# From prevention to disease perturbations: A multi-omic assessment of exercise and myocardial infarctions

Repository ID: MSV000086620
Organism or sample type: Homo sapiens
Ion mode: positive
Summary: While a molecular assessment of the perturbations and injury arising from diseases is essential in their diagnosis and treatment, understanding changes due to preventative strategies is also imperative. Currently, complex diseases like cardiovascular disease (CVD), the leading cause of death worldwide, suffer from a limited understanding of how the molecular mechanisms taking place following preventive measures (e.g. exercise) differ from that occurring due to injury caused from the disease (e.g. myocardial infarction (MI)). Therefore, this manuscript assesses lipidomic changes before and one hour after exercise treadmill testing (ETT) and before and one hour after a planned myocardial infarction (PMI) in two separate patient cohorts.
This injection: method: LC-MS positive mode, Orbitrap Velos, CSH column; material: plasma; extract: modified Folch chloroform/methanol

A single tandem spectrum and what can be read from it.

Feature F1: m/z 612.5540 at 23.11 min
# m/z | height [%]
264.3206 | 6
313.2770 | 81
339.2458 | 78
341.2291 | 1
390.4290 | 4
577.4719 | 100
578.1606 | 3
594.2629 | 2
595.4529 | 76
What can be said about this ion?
The ion is C37H74NO5+. Much of the strong signal is not assigned to this ion.
